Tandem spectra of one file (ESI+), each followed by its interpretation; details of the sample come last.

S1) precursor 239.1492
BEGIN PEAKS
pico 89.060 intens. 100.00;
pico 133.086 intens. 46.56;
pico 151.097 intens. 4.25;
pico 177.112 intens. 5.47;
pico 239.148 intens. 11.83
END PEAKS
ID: Likely pentaethylene glycol, OCCOCCOCCOCCOCCO (C10H22O6, [M+H]+). Confidence 0.90. tR 2.8 min.
Chance of each structure for C10H22O6 [M+H]+: pentaethylene glycol, OCCOCCOCCOCCOCCO (0.90) | something else (0.10)

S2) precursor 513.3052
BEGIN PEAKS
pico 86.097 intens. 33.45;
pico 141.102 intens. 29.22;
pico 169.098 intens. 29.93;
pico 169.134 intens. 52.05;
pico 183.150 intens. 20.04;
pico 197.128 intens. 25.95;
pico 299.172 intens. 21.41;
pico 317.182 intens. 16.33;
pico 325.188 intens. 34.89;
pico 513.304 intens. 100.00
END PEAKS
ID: C23H41N6O7+; most likely C23H40N6O7 as [M+H]+. No structure assigned. A better scan would help confirm this. Confidence 0.86. tR 3.9 min.

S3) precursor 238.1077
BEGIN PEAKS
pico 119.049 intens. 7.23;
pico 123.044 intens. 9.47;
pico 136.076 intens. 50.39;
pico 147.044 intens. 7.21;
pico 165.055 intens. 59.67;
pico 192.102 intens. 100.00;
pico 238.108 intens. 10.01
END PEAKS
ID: Likely 3-(4-hydroxyphenyl)-2-(2-oxopropylamino)propanoic acid, CC(=O)CNC(Cc1ccc(O)cc1)C(=O)O (C12H15NO4, [M+H]+). Confidence 0.73. tR 4.1 min.
Chance of each structure for C12H15NO4 [M+H]+: 3-(4-hydroxyphenyl)-2-(2-oxopropylamino)propanoic acid, CC(=O)CNC(Cc1ccc(O)cc1)C(=O)O (0.73) | something else (0.27)

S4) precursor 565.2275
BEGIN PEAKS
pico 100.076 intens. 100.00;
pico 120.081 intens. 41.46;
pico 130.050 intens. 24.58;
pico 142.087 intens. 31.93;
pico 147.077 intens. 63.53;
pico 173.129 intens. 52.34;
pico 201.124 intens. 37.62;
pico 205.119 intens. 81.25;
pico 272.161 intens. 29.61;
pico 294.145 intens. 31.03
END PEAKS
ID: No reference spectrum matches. No formula scored well. Fragments with one fitting formula: 173.129 C8H17N2O2+, 147.077 C5H11N2O3+, 142.087 C7H12NO2+, 120.081 C8H10N+, 100.076 C5H10NO+. Commonly read as 120.081 (phenylalanine immonium), though other structures fit. tR 4.2 min.

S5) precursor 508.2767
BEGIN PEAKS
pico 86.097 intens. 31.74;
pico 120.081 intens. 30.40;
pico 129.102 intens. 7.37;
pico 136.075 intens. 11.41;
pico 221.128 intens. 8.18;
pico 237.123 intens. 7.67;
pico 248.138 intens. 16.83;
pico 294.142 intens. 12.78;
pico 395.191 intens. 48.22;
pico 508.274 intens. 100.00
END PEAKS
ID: Tentative composition C22H39N5NaO7+. This ion alone may not settle the call. Confidence 0.70. tR 4.2 min.

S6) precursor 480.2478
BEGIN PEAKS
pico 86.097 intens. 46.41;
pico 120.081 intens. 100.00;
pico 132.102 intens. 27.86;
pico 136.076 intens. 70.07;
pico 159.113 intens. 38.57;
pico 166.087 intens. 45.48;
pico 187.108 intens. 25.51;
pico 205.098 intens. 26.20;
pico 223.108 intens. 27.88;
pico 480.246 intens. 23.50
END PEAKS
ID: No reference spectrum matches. Candidate ion formulas, none certain: C25H35N3NaO5+ 0.18. Fragments with one fitting formula: 159.113 C7H15N2O2+, 136.076 C8H10NO+, 132.102 C6H14NO2+, 120.081 C8H10N+, 86.097 C5H12N+. Commonly read as 136.076 (tyrosine immonium), 120.081 (phenylalanine immonium), 86.097 (leucine or isoleucine immonium), though other structures fit. tR 4.2 min.

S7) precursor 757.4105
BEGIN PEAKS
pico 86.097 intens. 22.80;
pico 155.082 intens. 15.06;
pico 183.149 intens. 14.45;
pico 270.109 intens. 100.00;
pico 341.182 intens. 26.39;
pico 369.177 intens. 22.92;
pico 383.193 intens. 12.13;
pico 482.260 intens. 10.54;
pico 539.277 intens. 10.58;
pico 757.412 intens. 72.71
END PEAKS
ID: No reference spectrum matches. No formula scored well. Fragments with one fitting formula: 155.082 C7H11N2O2+, 86.097 C5H12N+. Commonly read as 86.097 (leucine or isoleucine immonium), though other structures fit. tR 4.3 min.

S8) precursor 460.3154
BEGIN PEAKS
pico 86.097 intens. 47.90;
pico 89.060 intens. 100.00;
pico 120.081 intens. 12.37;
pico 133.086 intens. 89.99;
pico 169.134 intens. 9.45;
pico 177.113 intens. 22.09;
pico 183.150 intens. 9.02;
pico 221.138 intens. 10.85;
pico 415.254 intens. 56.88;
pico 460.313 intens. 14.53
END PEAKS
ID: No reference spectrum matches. No formula scored well. Fragments with one fitting formula: 169.134 C9H17N2O+, 133.086 C6H13O3+, 120.081 C8H10N+, 89.060 C4H9O2+, 86.097 C5H12N+. Commonly read as 133.086 (polyethylene glycol unit), 89.060 (polyethylene glycol unit), 86.097 (leucine or isoleucine immonium), though other structures fit. tR 4.4 min.

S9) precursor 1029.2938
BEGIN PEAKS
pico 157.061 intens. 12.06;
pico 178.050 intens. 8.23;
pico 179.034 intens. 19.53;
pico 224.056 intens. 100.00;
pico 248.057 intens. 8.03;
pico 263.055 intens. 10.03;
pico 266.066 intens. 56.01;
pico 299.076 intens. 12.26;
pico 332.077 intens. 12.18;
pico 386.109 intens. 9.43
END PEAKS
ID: [M+NH4]+ of C42H49N3O26; a weak lead is O=C(NC(COC(=O)C(COC(=O)C(CO)NC(=O)c1cccc(O)c1O)NC(=O)c1cc(C2OC(CO)C(O)C(O)C2O)cc(O)c1O)C(=O)O)c1cc(C2OC(CO)C(O)C(O)C2O)cc(O)c1O or something close to it. Confidence 0.51. tR 4.5 min.
Chance of each structure for C42H49N3O26 [M+NH4]+: O=C(NC(COC(=O)C(COC(=O)C(CO)NC(=O)c1cccc(O)c1O)NC(=O)c1cc(C2OC(CO)C(O)C(O)C2O)cc(O)c1O)C(=O)O)c1cc(C2OC(CO)C(O)C(O)C2O)cc(O)c1O (0.26) | O=C(NC(COC(=O)C(COC(=O)C(CO)NC(=O)c1cc(C2OC(CO)C(O)C(O)C2O)cc(O)c1O)NC(=O)c1cc(C2OC(CO)C(O)C(O)C2O)cc(O)c1O)C(=O)O)c1cccc(O)c1O (0.05) | something else (0.69)

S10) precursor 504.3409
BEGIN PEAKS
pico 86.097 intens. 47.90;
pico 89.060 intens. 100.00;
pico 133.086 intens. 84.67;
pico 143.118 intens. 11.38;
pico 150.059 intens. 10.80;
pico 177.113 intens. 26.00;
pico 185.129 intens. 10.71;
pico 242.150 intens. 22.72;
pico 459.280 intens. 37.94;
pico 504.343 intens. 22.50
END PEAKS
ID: Tentative composition C22H50NO11+. A better scan would help confirm this. Confidence 0.82. tR 4.6 min.

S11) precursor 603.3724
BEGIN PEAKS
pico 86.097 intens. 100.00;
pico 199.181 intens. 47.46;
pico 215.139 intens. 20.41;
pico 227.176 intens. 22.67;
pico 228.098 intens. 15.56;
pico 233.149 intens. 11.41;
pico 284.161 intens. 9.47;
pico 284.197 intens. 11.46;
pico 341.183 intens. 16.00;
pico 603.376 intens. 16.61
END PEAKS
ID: C27H51N6O9+; most likely C27H50N6O9 as [M+H]+. No structure assigned. Confidence 0.90. tR 4.6 min.

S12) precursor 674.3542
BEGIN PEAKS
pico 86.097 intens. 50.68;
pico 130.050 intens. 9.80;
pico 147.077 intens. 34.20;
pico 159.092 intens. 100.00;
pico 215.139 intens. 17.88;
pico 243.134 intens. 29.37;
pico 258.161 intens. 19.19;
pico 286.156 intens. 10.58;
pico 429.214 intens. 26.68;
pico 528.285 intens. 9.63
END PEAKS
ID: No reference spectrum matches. No formula scored well. Fragments with one fitting formula: 159.092 C10H11N2+, 147.077 C5H11N2O3+, 130.050 C5H8NO3+, 86.097 C5H12N+. Commonly read as 159.092 (tryptophan immonium), 86.097 (leucine or isoleucine immonium), though other structures fit. tR 4.6 min.

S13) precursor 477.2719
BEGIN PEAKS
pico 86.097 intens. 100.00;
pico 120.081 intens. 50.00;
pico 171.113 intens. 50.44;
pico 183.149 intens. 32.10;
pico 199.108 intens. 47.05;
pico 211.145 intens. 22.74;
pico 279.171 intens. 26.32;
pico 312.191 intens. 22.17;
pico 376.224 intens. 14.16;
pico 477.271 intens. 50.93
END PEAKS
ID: Tentative composition C24H37N4O6+. The call may need more than this one scan. Confidence 0.59. tR 4.7 min.
Chance of each structure for C24H36N4O6 [M+H]+: CCC(C)C(NC(=O)C(N)C(C)O)C(=O)N1CCCC1C(=O)NC(Cc1ccccc1)C(=O)O (in silico) (0.07) | CC(C)CC(NC(=O)C(N)C(C)O)C(=O)N1CCCC1C(=O)NC(Cc1ccccc1)C(=O)O (in silico) (0.04) | something else (0.89)

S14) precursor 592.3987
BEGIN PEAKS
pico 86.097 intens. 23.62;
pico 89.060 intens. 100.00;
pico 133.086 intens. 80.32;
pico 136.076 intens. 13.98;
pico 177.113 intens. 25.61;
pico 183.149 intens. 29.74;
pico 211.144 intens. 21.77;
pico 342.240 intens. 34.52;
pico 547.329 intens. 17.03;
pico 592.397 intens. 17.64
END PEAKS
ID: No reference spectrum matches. No formula scored well. Fragments with one fitting formula: 136.076 C8H10NO+, 133.086 C6H13O3+, 89.060 C4H9O2+, 86.097 C5H12N+. Commonly read as 133.086 (polyethylene glycol unit), 89.060 (polyethylene glycol unit), 86.097 (leucine or isoleucine immonium), though other structures fit. tR 4.8 min.

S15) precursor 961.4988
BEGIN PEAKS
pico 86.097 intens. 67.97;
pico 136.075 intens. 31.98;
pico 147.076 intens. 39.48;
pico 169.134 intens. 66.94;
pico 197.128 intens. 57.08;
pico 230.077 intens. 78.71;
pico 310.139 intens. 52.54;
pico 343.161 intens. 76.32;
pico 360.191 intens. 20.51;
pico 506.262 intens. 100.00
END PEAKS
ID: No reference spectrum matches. No formula scored well. Fragments with one fitting formula: 169.134 C9H17N2O+, 147.076 C5H11N2O3+, 86.097 C5H12N+. tR 4.8 min.

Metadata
Sample origin: Escherichia coli
Instrument: Q Exactive
Preparation in this study: Culture extracts and standards analysed by LC-MS on a Q Exactive, native mode or chelomics mode with post-column metal (Fe, Cu, Zn) addition.
Material: culture extract
Strain: Nissle
Method: chelomics with zinc
Treatment: domoic acid
Dataset: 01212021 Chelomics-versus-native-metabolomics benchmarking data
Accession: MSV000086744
